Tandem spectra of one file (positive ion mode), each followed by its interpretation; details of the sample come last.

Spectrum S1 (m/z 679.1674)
147.0437 999 C9H7O2+
287.0549 157 C15H11O6+
179.1029 119
373.1024 109
535.0649 107
135.0737 99
580.0845 98
346.6960 93
348.1179 93
358.0070 93
238.1228 88
148.0533 87
119.0452 86
499.3091 85
178.1264 83
107.0513 82
185.0561 82
165.0569 80
187.0744 78 C12H11O2+
227.0773 78 C7H15O8+
261.0807 76 C7H17O10+
228.1176 74
Identity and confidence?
Best ion formula, uncertain: C34H31O15+. This scan alone may not settle the call. (p = 0.65). Observed at 4.7 min.

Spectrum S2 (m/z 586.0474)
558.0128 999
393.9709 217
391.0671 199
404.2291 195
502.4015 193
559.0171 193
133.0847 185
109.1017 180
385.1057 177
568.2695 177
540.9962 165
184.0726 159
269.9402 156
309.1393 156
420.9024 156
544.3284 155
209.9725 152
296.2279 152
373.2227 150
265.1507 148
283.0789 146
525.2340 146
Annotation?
Low-mass fragments fit 109.1017 C8H13+. Candidate ion formulas, none certain: C15H23N3NaO16P2+ (score 0.22, explains 68%). Observed at 4.7 min.

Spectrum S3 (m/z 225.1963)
143.1175 999 C7H15N2O+
225.1968 932 C13H25N2O+ (precursor)
100.1118 286 C6H14N+
105.0719 163
144.1191 122
97.0632 113
100.0087 102
209.0331 96
144.0966 84
97.9686 73
147.0273 59
Which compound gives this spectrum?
Tentatively Dicyclohexylurea, O=C(NC1CCCCC1)NC1CCCCC1 (C13H24N2O, [M+H]+). This scan alone may not settle the call. (p = 0.64). Observed at 4.8 min.
Structure candidates, most likely first: 64% Dicyclohexylurea, O=C(NC1CCCCC1)NC1CCCCC1 as [M+H]+; 3% 1-cyclohexyl-3-(6-hydroxyhexyl)urea, O=C(NCCCCCCO)NC1CCCCC1 as [M+H-H2O]+; 33% something else

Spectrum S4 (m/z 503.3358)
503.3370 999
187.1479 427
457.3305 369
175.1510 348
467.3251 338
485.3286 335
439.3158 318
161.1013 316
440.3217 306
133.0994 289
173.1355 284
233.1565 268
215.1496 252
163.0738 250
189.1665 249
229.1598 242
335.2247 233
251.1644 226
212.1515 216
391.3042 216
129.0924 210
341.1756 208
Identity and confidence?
Best ion formula, uncertain: C30H47O6+. This scan alone may not settle the call. Much of the strong signal is not assigned to this ion. Observed at 4.8 min.

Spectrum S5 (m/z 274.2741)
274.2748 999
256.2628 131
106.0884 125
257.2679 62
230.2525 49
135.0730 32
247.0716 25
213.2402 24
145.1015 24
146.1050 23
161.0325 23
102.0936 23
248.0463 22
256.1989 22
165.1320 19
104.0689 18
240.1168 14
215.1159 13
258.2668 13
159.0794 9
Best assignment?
Composition C16H36NO2+; not identified further. Observed at 4.9 min.

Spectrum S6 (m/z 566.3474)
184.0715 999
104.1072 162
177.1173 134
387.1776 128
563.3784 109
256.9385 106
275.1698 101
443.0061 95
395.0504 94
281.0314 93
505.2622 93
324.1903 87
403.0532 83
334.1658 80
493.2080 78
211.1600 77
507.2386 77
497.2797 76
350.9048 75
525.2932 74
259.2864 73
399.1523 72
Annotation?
Composition C27H53NO9P+; not identified further. This scan alone may not settle the call. Observed at 5.0 min.

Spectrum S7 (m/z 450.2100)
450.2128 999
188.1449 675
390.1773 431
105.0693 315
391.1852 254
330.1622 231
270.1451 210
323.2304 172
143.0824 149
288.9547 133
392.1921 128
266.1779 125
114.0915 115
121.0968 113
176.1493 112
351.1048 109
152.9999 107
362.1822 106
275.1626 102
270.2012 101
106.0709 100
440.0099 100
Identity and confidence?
Precursor loses C6H12O6 to 270.1451. Low-mass fragments fit 121.0968 C4H13N2O2+. Observed at 5.1 min.

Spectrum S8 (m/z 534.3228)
184.0723 999 C5H15NO4P+
173.0946 231
125.0008 202 C2H6O4P+
531.3514 162
331.0648 160
104.1065 154 C5H14NO+
223.0961 135 C12H15O4+
245.0221 132
315.0259 127
456.0180 121
494.9897 121
233.1198 120 C17H15N+•
277.2255 120
342.0064 115
355.1909 115
453.1081 115
175.1162 113
487.2747 113
308.1343 111
379.1518 109 C16H28O8P+
282.8954 104
391.7612 100
What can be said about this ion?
Best ion formula, uncertain: C26H49NO8P+. This scan alone may not settle the call. (p = 0.56). Observed at 5.1 min.

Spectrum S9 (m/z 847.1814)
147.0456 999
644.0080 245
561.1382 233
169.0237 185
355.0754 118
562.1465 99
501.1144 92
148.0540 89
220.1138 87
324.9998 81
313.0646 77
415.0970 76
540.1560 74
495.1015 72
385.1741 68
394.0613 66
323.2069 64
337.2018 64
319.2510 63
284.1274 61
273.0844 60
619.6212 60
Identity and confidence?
Composition C43H36NaO17+; not identified further. This scan alone may not settle the call. Much of the strong signal is not assigned to this ion. Observed at 5.3 min.

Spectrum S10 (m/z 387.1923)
175.0161 999 C6H8O4P+
331.1311 517 C15H24O6P+
231.0767 173 C10H16O4P+
275.0690 132 C11H16O6P+
176.0165 82
227.0506 61
332.1305 41
193.0302 39
165.0895 34
101.0588 31
313.1237 28
387.1962 26 C19H32O6P+ (precursor)
221.0814 25
115.0917 25
228.0438 24
255.2130 23
197.0478 22
129.0691 22
226.1395 21
95.0868 20
Annotation?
Best ion formula, uncertain: C19H32O6P+. (p = 0.66). Observed at 5.3 min.
Structure candidates for C19H31O6P [M+H]+, most likely first: 18% CC(C)(C)c1ccc(OP2(=O)OCC(CO)(CO)CO2)c(C(C)(C)C)c1 (in silico); 82% something else

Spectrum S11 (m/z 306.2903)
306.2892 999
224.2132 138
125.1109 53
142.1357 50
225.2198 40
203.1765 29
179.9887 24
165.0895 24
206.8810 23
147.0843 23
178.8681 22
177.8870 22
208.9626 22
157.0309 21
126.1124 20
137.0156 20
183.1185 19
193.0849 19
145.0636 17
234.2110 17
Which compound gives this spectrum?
[M+H]+ of C19H35N3, probably 1,2,3-tricyclohexylguanidine, C1CCC(N=C(NC2CCCCC2)NC2CCCCC2)CC1. Observed at 5.5 min.

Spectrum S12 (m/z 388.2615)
343.2045 999 C25H27O+
265.1570 642 C19H21O+
344.2113 313 C25H28O+•
266.1645 166
223.1101 92
209.0981 90
388.2629 88 C27H34NO+ (precursor)
135.1171 81 C10H15+
209.1809 81
187.1534 72
326.9894 71
250.9355 64
167.0347 63
293.2095 63
386.0838 60
191.1024 59
298.8366 55
183.1173 54 C14H15+
195.0616 53
207.1723 50
305.1298 49
344.2610 48
Which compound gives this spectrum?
Best ion formula, uncertain: C27H34NO+. This scan alone may not settle the call. (p = 0.75). Observed at 5.5 min.

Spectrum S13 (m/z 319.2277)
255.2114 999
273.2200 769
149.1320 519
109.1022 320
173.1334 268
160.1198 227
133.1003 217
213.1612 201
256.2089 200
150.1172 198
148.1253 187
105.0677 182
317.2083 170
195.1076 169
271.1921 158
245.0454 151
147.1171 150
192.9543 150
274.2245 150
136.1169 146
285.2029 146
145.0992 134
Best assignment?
C20H31O3+; most likely C20H30O3 as [M+H]+. No structure assigned. Observed at 5.5 min.

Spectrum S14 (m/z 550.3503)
184.0759 999 C12H10NO+
518.3141 142
243.0988 127 C8H20O6P+
184.0519 124
105.0450 116
548.0594 113
209.0443 112 C10H9O5+
243.1294 107
352.1198 102
381.1798 102
232.1414 98
365.1418 97
421.2820 97
279.1521 96
500.3199 96
105.1093 95
119.0465 90
224.9826 86
326.0706 86
242.1671 83
213.0936 82
507.3128 79
Best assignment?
Best ion formula, uncertain: C27H53NO8P+. (p = 0.82). Observed at 5.5 min.

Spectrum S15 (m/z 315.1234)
149.0589 999 C9H9O2+
105.0339 599 C7H5O+
150.0646 131
149.0949 47
120.0855 44
181.1094 40
313.3365 40
105.0045 38
106.0344 36
102.0886 33
207.0390 32
231.1517 30
168.1013 25
243.1471 25
190.7971 23
259.0786 21
223.1371 20
Annotation?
Tentatively Diethylene glycol dibenzoate, O=C(OCCOCCOC(=O)c1ccccc1)c1ccccc1 or a related isomer (C18H18O5, [M+H]+). This scan alone may not settle the call. (p = 0.68). Observed at 5.6 min.
Structure candidates for C18H18O5 [M+H]+, most likely first: 35% Diethylene glycol dibenzoate, O=C(OCCOCCOC(=O)c1ccccc1)c1ccccc1; 65% something else

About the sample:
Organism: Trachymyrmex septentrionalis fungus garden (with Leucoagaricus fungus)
Acquired on: maXis
Run details: setting: New York (colony collection site); extract: dichloromethane-methanol 2:1; health: healthy; material: fungus garden; latitude and longitude as deposited: 40.89 N, 72.82 W; method: UPLC C18 reversed phase, maXis Q-TOF, ESI positive
Title: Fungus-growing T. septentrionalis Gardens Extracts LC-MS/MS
Tags: Trachymyrmex septentrionalis
MassIVE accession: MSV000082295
